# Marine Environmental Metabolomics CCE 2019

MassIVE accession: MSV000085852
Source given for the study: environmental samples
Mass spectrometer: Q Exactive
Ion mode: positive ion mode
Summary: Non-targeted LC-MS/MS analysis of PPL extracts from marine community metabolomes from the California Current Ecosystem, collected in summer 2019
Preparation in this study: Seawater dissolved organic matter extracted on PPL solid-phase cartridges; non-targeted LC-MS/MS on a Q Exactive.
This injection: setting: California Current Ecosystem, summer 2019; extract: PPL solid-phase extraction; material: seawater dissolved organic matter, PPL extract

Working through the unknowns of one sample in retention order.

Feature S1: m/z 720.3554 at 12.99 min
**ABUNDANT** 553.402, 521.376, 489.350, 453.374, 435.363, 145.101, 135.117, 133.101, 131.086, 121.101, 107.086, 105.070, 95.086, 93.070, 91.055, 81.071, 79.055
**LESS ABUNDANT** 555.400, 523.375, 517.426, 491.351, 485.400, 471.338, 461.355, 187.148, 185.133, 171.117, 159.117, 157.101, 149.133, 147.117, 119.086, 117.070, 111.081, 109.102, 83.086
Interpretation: Small ions: 171.117 C13H15+, 157.101 C12H13+, 149.133 C11H17+, 147.117 C11H15+, 135.117 C10H15+, 131.086 C10H11+, 121.101 C9H13+, 119.086 C9H11+, 117.070 C9H9+, 111.081 C7H11O+, 109.102 C8H13+, 107.086 C8H11+, 105.070 C8H9+, 95.086 C7H11+, 93.070 C7H9+, 91.055 C7H7+, 83.086 C6H11+, 81.071 C6H9+, 79.055 C6H7+. No formula scored well. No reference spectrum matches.

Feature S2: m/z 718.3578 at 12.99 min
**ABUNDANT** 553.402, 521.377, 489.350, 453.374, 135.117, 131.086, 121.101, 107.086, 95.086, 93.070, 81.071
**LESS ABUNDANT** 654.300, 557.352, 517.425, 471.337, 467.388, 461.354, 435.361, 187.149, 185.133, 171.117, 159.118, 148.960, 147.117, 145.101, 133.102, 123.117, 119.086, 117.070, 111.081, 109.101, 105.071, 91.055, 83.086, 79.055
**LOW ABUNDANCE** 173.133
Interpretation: Small ions: 173.133 C13H17+, 171.117 C13H15+, 159.118 C12H15+, 135.117 C10H15+, 131.086 C10H11+, 123.117 C9H15+, 121.101 C9H13+, 119.086 C9H11+, 111.081 C7H11O+, 109.101 C8H13+, 107.086 C8H11+, 105.071 C8H9+, 95.086 C7H11+, 93.070 C7H9+, 91.055 C7H7+, 83.086 C6H11+, 81.071 C6H9+, 79.055 C6H7+. No formula scored well. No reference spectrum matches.

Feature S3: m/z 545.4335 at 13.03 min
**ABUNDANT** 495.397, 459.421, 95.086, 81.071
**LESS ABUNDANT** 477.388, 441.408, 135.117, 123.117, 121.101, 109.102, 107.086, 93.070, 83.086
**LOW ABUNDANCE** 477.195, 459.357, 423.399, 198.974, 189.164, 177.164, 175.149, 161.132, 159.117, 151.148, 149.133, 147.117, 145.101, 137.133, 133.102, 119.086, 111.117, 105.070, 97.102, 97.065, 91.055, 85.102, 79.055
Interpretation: Small ions: 149.133 C11H17+, 147.117 C11H15+, 135.117 C10H15+, 123.117 C9H15+, 121.101 C9H13+, 119.086 C9H11+, 111.117 C8H15+, 109.102 C8H13+, 107.086 C8H11+, 105.070 C8H9+, 97.102 C7H13+, 95.086 C7H11+, 93.070 C7H9+, 83.086 C6H11+, 81.071 C6H9+, 79.055 C6H7+. Ranked ion formulas (unconfirmed): C31H62O5P+ 0.18. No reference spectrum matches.

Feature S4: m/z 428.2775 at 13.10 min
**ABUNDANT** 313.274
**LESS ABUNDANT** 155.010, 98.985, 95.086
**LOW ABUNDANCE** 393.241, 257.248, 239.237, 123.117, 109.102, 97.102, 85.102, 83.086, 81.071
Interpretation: Composition C19H43NO7P+; not identified further.
